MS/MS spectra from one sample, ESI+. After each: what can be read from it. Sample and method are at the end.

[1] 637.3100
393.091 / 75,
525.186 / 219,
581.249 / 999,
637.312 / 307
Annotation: Ranked ion formulas (unconfirmed): C29H49O15+ 0.39. Mass differences fit C4H8 to 581.249. RT 43.9 min.

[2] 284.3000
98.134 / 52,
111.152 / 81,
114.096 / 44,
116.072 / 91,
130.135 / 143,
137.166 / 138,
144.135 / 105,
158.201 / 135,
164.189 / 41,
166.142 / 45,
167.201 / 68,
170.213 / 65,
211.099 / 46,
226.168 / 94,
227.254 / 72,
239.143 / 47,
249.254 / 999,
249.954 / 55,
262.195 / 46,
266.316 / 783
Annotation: Ion formula probably C18H38NO+. A better scan would help confirm this. Much of the strong signal is not assigned to this ion. RT 42.7 min.

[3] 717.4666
191.086 / 111,
643.759 / 52,
644.425 / 335,
699.756 / 122,
700.438 / 999 C42H58N3O6+
Annotation: Ion formula probably C42H61N4O6+. Another ion of the same compound would help confirm this. RT 43.2 min.

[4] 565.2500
121.102 / 63 C9H13+,
147.118 / 58 C11H15+,
159.082 / 235 C11H11O+,
193.043 / 139,
197.133 / 44,
213.166 / 120 C16H21+,
215.145 / 560 C15H19O+,
223.054 / 933,
231.080 / 56 C10H16O4P+,
241.064 / 132 C11H14O4P+,
241.197 / 60 C18H25+,
243.176 / 110 C17H23O+,
271.208 / 816 C19H27O+,
279.117 / 959,
282.282 / 192,
297.127 / 127 C15H22O4P+,
299.310 / 85,
310.313 / 162,
321.031 / 65 C11H15O7P2+,
335.181 / 309,
377.095 / 406 C15H23O7P2+,
397.064 / 198 C17H19O7P2+,
453.127 / 697 C21H27O7P2+,
509.190 / 999 C25H35O7P2+,
565.254 / 872 precursor
Annotation: Ion formula probably C29H43O7P2+. RT 42.7 min.

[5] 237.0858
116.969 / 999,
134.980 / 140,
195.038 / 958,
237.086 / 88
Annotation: Reads as calcium adduct ion (CaC8H21O3S+). RT 44.5 min.

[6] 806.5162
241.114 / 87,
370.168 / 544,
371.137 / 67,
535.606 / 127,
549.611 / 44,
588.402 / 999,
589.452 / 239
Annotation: Likely formula C48H69N3O6 ([M+Na]+, ion C48H69N3NaO6+). A better scan would help confirm this. RT 43.4 min.
Structure candidates for C48H69N3O6 [M+Na]+, most likely first: 0.30 Irganox 3114, CC(C)(C)c1cc(Cn2c(=O)n(Cc3cc(C(C)(C)C)c(O)c(C(C)(C)C)c3)c(=O)n(Cc3cc(C(C)(C)C)c(O)c(C(C)(C)C)c3)c2=O)cc(C(C)(C)C)c1O; 0.70 something else

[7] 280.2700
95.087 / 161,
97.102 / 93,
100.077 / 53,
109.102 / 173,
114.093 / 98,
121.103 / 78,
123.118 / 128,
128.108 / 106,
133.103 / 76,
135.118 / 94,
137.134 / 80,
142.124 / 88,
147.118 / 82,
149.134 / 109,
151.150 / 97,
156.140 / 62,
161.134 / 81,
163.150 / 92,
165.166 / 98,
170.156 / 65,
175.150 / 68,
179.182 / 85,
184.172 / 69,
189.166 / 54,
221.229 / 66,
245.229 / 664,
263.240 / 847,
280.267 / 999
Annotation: No confident match or formula. RT 43.1 min.

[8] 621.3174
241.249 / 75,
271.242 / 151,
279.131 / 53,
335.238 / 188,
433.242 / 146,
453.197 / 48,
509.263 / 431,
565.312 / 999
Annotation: The ion is C33H51O7P2+. A better scan would help confirm this. RT 44.4 min.

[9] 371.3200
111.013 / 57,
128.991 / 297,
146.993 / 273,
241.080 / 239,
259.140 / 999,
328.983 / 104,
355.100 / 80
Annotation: The ion is C22H43O4+. A better scan would help confirm this. Much of the strong signal is not assigned to this ion. RT 44.3 min.

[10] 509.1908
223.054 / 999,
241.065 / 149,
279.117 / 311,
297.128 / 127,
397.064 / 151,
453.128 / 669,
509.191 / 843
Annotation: Likely metal adduct ion. RT 42.9 min.

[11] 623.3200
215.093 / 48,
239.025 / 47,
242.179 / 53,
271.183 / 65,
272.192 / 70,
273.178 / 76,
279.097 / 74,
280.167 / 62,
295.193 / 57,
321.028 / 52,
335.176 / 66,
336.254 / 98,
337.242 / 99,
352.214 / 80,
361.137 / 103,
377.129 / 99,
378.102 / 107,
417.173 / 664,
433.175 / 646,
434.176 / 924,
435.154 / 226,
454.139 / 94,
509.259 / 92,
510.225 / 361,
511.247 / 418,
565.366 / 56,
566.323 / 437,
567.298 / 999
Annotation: Ion formula probably C33H51O7P2+. The selected precursor is its M+2 isotope peak. RT 42.7 min.

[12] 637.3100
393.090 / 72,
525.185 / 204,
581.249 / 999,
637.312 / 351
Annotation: Ranked ion formulas (unconfirmed): C29H49O15+ 0.34. Mass differences fit C4H8 to 581.249. RT 42.7 min.

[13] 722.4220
191.145 / 19 C13H19O+,
213.127 / 150,
532.284 / 366,
722.422 / 999 precursor
Annotation: Likely formula C42H57N3O6 ([M+Na]+, ion C42H57N3NaO6+). Class: Benzene and substituted derivatives. RT 44.9 min.
Structure candidates for C42H57N3O6 [M+Na]+, most likely first: 0.30 Antioxidant TH-1790, Cc1cc(C(C)(C)C)c(O)c(C)c1Cn1c(=O)n(Cc2c(C)cc(C(C)(C)C)c(O)c2C)c(=O)n(Cc2c(C)cc(C(C)(C)C)c(O)c2C)c1=O; 0.04 CCc1cc(Cn2c(=O)n(Cc3cc(CC)c(O)c(C(C)(C)C)c3)c(=O)n(Cc3cc(CC)c(O)c(C(C)(C)C)c3)c2=O)cc(C(C)(C)C)c1O; 0.04 CC(C)c1cc(Cn2c(=O)n(Cc3cc(C(C)C)c(O)c(C(C)C)c3)c(=O)n(Cc3cc(C(C)C)c(O)c(C(C)C)c3)c2=O)cc(C(C)C)c1O; 0.62 something else

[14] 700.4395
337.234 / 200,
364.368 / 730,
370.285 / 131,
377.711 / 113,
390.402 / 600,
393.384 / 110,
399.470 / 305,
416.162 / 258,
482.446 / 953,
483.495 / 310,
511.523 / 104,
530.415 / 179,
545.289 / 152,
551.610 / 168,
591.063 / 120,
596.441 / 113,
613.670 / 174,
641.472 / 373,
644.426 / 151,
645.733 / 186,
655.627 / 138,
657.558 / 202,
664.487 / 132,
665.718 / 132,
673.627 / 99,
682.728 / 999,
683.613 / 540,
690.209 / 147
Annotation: Ion formula probably C42H58N3O6+. Another ion of the same compound would help confirm this. RT 44.0 min.

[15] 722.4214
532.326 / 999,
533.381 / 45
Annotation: [M+Na]+ of C42H57N3O6; best candidate, uncertain: Antioxidant TH-1790, Cc1cc(C(C)(C)C)c(O)c(C)c1Cn1c(=O)n(Cc2c(C)cc(C(C)(C)C)c(O)c2C)c(=O)n(Cc2c(C)cc(C(C)(C)C)c(O)c2C)c1=O. A better scan would help confirm this. RT 43.9 min.
Structure candidates for C42H57N3O6 [M+Na]+, most likely first: 0.53 Antioxidant TH-1790, Cc1cc(C(C)(C)C)c(O)c(C)c1Cn1c(=O)n(Cc2c(C)cc(C(C)(C)C)c(O)c2C)c(=O)n(Cc2c(C)cc(C(C)(C)C)c(O)c2C)c1=O; 0.03 CCc1cc(Cn2c(=O)n(Cc3cc(CC)c(O)c(C(C)(C)C)c3)c(=O)n(Cc3cc(CC)c(O)c(C(C)(C)C)c3)c2=O)cc(C(C)(C)C)c1O; 0.03 CC(C)c1cc(Cn2c(=O)n(Cc3cc(C(C)C)c(O)c(C(C)C)c3)c(=O)n(Cc3cc(C(C)C)c(O)c(C(C)C)c3)c2=O)cc(C(C)C)c1O; 0.41 something else

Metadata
Species: Mus musculus
Mass spectrometer: LTQ Orbitrap Velos
Preparation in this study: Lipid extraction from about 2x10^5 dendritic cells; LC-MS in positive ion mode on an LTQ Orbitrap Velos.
Study design: Lipidomics of mouse dendritic cells infected with wild-type West Nile virus (NY strain), compared with mock-inoculated and untreated cells. Cells were sampled over a time course from 0 to 24 hours with two biological replicates per condition.
Time: 8 h
Material: dendritic cells
Treatment: mock inoculum
Method: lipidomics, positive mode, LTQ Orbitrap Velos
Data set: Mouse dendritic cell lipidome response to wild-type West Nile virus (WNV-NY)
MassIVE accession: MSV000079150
